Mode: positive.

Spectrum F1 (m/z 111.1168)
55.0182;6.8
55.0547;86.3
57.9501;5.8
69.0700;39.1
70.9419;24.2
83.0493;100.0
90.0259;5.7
Ion formula C8H15+; adduct and structure open. (p = 0.98).
Peak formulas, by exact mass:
- 55.0547 = C4H7+ loss of C4H8
- 69.0700 = C5H9+ loss of C3H6

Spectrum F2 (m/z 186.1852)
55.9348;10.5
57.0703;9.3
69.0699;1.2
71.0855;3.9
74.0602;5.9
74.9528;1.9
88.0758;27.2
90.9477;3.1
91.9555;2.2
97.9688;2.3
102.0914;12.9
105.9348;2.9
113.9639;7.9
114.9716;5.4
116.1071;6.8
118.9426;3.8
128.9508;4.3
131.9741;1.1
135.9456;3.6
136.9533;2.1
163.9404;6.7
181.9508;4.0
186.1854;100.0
Tentative composition C11H24NO+. This spectrum alone may not be enough to confirm it. (p = 0.80).
Peak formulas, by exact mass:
- 57.0703 = C4H9+
- 69.0699 = C5H9+
- 71.0855 = C5H11+
- 74.0602 = C3H8NO+
- 88.0758 = C4H10NO+ loss of C7H14
- 102.0914 = C5H12NO+ loss of C6H12
- 116.1071 = C6H14NO+ loss of C5H10
- 186.1854 = C11H24NO+ precursor
Structure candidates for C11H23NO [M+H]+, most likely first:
- undecanamide, CCCCCCCCCCC(N)=O 0.23
- other 0.77

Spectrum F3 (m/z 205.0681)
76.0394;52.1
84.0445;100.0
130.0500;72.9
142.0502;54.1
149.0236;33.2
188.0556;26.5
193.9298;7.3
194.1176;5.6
Small ions: 130.0500 C5H8NO3+, 84.0445 C4H6NO+, 76.0394 C2H6NO2+. Possible markers: 84.0445 (glutamate or glutamine fragment). No confident formula. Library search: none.

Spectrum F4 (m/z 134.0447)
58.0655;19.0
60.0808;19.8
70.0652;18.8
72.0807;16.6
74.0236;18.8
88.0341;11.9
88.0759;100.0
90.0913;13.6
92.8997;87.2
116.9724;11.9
Ion formula C4H8NO4+; adduct and structure open. Much of the strong signal is not assigned to this ion.

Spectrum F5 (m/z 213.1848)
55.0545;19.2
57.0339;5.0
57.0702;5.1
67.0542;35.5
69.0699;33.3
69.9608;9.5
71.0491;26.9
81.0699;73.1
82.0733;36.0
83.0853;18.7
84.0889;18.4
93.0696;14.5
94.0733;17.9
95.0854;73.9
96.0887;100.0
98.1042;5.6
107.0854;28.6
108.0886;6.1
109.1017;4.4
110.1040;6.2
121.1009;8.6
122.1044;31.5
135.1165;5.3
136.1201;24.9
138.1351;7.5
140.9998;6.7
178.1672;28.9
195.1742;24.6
Likely formula C13H24O2 ([M+H]+, ion C13H25O2+). (p = 0.83).
Peak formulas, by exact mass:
- 55.0545 = C4H7+
- 57.0339 = C3H5O+
- 57.0702 = C4H9+
- 67.0542 = C5H7+
- 69.0699 = C5H9+
- 71.0491 = C4H7O+
- 81.0699 = C6H9+
- 83.0853 = C6H11+
- 93.0696 = C7H9+
- 95.0854 = C7H11+
- 107.0854 = C8H11+
- 109.1017 = C8H13+
- 135.1165 = C10H15+ loss of C3H10O2
- 195.1742 = C13H23O+ loss of H2O

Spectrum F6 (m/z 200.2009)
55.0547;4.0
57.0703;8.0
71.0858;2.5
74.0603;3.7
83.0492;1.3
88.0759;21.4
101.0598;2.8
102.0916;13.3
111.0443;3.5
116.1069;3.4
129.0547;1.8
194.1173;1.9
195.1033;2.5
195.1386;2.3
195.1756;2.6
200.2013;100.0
[M+H]+ of C12H25NO; probably Dodecanamide, CCCCCCCCCCCC(N)=O or a near isomer. Likely class: Fatty Acyls. (p = 0.73).
Peak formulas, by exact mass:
- 55.0547 = C4H7+
- 57.0703 = C4H9+
- 71.0858 = C5H11+
- 74.0603 = C3H8NO+
- 83.0492 = C5H7O+
- 88.0759 = C4H10NO+
- 102.0916 = C5H12NO+ loss of C7H14
- 116.1069 = C6H14NO+ loss of C6H12
- 200.2013 = C12H26NO+ precursor
Structure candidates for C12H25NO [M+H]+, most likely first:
- Dodecanamide, CCCCCCCCCCCC(N)=O 0.73
- other 0.27

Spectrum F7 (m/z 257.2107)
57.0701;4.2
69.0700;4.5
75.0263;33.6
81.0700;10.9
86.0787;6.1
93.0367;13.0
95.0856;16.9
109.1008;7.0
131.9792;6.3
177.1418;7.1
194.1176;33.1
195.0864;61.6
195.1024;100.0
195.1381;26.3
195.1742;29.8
Small ions: 109.1008 C8H13+, 95.0856 C7H11+, 81.0700 C6H9+. No confident formula. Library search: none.

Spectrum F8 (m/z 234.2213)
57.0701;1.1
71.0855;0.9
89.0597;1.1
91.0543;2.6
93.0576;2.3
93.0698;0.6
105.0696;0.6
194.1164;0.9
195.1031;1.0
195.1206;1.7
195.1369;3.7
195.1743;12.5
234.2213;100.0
Small ions: 93.0698 C7H9+, 91.0543 C7H7+, 71.0855 C5H11+, 57.0701 C4H9+. Possible markers: 91.0543 (benzyl or tropylium). No confident formula. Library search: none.

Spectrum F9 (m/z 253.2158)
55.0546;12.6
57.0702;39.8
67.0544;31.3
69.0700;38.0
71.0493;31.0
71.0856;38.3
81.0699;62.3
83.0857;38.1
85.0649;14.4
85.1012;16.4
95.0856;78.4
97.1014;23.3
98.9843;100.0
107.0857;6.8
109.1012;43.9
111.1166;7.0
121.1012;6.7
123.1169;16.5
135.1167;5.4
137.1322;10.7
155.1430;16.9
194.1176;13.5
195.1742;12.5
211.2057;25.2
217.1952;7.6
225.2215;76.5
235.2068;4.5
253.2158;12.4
Ion formula C16H29O2+; adduct and structure open. Likely class: Fatty Acyls. (p = 1.00).
Peak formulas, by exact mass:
- 55.0546 = C4H7+
- 57.0702 = C4H9+
- 67.0544 = C5H7+
- 69.0700 = C5H9+
- 71.0493 = C4H7O+
- 71.0856 = C5H11+
- 81.0699 = C6H9+
- 83.0857 = C6H11+
- 85.0649 = C5H9O+
- 85.1012 = C6H13+
- 95.0856 = C7H11+
- 97.1014 = C7H13+
- 107.0857 = C8H11+
- 109.1012 = C8H13+
- 111.1166 = C8H15+
- 121.1012 = C9H13+
- 123.1169 = C9H15+
- 135.1167 = C10H15+
- 137.1322 = C10H17+
- 155.1430 = C10H19O+ loss of C6H10O
- 195.1742 = C13H23O+ loss of C3H6O
- 211.2057 = C14H27O+ loss of C2H2O
- 217.1952 = C16H25+ loss of 2 H2O
- 225.2215 = C15H29O+ loss of CO
- 253.2158 = C16H29O2+ precursor

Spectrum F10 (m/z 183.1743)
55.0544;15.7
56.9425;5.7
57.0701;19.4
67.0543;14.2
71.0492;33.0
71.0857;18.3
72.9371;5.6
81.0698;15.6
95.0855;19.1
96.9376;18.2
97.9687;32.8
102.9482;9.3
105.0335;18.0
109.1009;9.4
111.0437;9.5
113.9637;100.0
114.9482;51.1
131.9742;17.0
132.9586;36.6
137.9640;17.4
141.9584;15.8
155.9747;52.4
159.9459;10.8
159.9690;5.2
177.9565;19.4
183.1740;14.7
Likely formula C12H22O ([M+H]+, ion C12H23O+). Much of the strong signal is not assigned to this ion.

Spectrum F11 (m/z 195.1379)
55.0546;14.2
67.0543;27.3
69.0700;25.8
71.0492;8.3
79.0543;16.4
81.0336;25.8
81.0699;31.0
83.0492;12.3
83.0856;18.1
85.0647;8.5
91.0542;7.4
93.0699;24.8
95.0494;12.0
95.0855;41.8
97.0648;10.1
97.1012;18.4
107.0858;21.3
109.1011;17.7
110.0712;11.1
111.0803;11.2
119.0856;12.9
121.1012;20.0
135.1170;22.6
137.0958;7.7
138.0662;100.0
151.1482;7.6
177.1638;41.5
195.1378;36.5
Ion formula C12H19O2+; adduct and structure open. (p = 1.00).
Peak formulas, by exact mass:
- 55.0546 = C4H7+
- 67.0543 = C5H7+
- 69.0700 = C5H9+
- 71.0492 = C4H7O+
- 79.0543 = C6H7+
- 81.0336 = C5H5O+
- 81.0699 = C6H9+
- 83.0492 = C5H7O+
- 83.0856 = C6H11+
- 85.0647 = C5H9O+
- 91.0542 = C7H7+
- 93.0699 = C7H9+
- 95.0494 = C6H7O+
- 95.0855 = C7H11+
- 97.0648 = C6H9O+ loss of C6H10O
- 97.1012 = C7H13+ loss of C5H6O2
- 107.0858 = C8H11+ loss of C4H8O2
- 109.1011 = C8H13+ loss of C4H6O2
- 111.0803 = C7H11O+ loss of C5H8O
- 119.0856 = C9H11+ loss of C3H8O2
- 121.1012 = C9H13+ loss of C3H6O2
- 135.1170 = C10H15+ loss of C2H4O2
- 137.0958 = C9H13O+ loss of C3H6O
- 151.1482 = C11H19+ loss of CO2
- 195.1378 = C12H19O2+ precursor

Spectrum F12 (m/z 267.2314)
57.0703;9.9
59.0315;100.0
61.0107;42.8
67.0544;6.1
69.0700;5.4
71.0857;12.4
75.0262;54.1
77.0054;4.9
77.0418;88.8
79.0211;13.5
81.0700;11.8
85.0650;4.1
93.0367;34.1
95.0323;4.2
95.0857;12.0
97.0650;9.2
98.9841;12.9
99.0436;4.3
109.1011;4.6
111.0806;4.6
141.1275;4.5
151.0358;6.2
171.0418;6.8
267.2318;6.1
Tentative composition C17H31O2+. This spectrum alone may not be enough to confirm it. Much of the strong signal is not assigned to this ion.

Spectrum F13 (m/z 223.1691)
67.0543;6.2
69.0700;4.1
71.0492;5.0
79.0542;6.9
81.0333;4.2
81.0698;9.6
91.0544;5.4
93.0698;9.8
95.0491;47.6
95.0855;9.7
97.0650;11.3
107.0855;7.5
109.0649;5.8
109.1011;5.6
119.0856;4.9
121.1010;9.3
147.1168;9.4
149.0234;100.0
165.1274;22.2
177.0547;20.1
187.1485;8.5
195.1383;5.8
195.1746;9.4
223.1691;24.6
Likely formula C14H22O2 ([M+H]+, ion C14H23O2+). Much of the strong signal is not assigned to this ion.

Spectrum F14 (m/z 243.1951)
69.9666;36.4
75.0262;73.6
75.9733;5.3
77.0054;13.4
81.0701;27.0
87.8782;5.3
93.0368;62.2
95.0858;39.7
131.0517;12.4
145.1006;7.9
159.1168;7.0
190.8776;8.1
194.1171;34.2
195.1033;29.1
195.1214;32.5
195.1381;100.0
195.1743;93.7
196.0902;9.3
Small ions: 95.0858 C7H11+, 81.0701 C6H9+. No confident formula. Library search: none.

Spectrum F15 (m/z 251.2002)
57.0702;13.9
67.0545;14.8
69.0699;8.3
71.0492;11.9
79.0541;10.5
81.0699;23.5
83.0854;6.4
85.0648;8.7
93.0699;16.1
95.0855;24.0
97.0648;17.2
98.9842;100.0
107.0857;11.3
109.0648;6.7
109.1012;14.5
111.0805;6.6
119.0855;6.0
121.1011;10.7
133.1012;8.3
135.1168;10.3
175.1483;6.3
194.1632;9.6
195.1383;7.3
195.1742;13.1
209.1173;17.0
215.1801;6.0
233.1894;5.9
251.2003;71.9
Ion formula C16H27O2+; adduct and structure open. (p = 1.00).
Peak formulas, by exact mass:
- 57.0702 = C4H9+
- 67.0545 = C5H7+
- 69.0699 = C5H9+
- 71.0492 = C4H7O+
- 79.0541 = C6H7+
- 81.0699 = C6H9+
- 83.0854 = C6H11+
- 85.0648 = C5H9O+
- 93.0699 = C7H9+
- 95.0855 = C7H11+
- 97.0648 = C6H9O+
- 107.0857 = C8H11+
- 109.0648 = C7H9O+
- 109.1012 = C8H13+
- 111.0805 = C7H11O+
- 119.0855 = C9H11+
- 121.1011 = C9H13+
- 133.1012 = C10H13+
- 135.1168 = C10H15+
- 175.1483 = C13H19+ loss of C3H8O2
- 195.1383 = C12H19O2+ loss of C4H8
- 195.1742 = C13H23O+ loss of C3H4O
- 215.1801 = C16H23+ loss of 2 H2O
- 233.1894 = C16H25O+ loss of H2O
- 251.2003 = C16H27O2+ precursor

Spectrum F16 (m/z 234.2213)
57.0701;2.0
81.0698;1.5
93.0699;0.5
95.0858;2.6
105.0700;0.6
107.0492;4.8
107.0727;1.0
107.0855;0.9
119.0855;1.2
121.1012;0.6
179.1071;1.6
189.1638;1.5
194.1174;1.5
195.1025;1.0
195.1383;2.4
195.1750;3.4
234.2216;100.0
Neutral losses: C2H7N to 189.1638. Small ions: 121.1012 C9H13+, 119.0855 C9H11+, 107.0855 C8H11+, 105.0700 C8H9+, 95.0858 C7H11+, 93.0699 C7H9+, 81.0698 C6H9+, 57.0701 C4H9+. No confident formula. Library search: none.

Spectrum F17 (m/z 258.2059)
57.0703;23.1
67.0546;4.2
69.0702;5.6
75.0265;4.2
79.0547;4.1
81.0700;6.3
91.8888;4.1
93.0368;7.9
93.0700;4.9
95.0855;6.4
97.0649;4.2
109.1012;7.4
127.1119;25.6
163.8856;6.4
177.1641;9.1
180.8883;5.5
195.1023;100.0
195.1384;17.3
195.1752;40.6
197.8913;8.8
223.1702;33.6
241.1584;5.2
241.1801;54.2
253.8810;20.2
Tentative composition C14H28NO3+. This spectrum alone may not be enough to confirm it. (p = 0.81).
Peak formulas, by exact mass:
- 57.0703 = C4H9+
- 67.0546 = C5H7+
- 69.0702 = C5H9+
- 79.0547 = C6H7+
- 81.0700 = C6H9+
- 93.0700 = C7H9+
- 95.0855 = C7H11+
- 97.0649 = C6H9O+
- 109.1012 = C8H13+
- 127.1119 = C8H15O+
- 177.1641 = C13H21+ loss of CH7NO3
- 195.1384 = C12H19O2+ loss of C2H9NO
- 195.1752 = C13H23O+ loss of CH5NO2
- 223.1702 = C14H23O2+ loss of H2O + NH3
- 241.1801 = C14H25O3+ loss of NH3

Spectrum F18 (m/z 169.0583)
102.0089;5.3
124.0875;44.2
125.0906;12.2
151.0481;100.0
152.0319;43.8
Likely Glutamine, NC(=O)CCC(N)C(=O)O (C5H10N2O3, [M+Na]+). Likely class: Carboxylic acids and derivatives. (p = 0.80).
Peak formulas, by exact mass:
- 151.0481 = C5H8N2NaO2+ loss of H2O
- 152.0319 = C5H7NNaO3+ loss of NH3
Structure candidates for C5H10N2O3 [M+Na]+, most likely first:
- Glutamine, NC(=O)CCC(N)C(=O)O 0.80
- other 0.20

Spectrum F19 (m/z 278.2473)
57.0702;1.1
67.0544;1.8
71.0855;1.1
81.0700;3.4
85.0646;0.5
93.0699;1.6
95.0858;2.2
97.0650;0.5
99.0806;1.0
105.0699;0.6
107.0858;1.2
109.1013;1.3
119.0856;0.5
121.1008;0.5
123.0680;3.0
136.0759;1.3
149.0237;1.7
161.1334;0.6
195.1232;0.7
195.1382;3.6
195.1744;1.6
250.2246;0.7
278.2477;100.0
Likely formula C18H31NO ([M+H]+, ion C18H32NO+). (p = 0.83).
Peak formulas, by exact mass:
- 57.0702 = C4H9+
- 67.0544 = C5H7+
- 71.0855 = C5H11+
- 81.0700 = C6H9+
- 85.0646 = C5H9O+
- 93.0699 = C7H9+
- 95.0858 = C7H11+
- 97.0650 = C6H9O+
- 99.0806 = C6H11O+
- 105.0699 = C8H9+
- 107.0858 = C8H11+
- 109.1013 = C8H13+
- 119.0856 = C9H11+
- 121.1008 = C9H13+
- 123.0680 = C7H9NO+•
- 136.0759 = C8H10NO+
- 161.1334 = C12H17+
- 195.1744 = C13H23O+ loss of C5H9N
- 278.2477 = C18H32NO+ precursor
Structure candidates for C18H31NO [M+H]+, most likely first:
- CCCCCCCCCCCCc1nc(C)ccc1O (in silico) 0.06
- 4-methoxy-N-undecylaniline, CCCCCCCCCCCNc1ccc(OC)cc1 0.04
- other 0.90
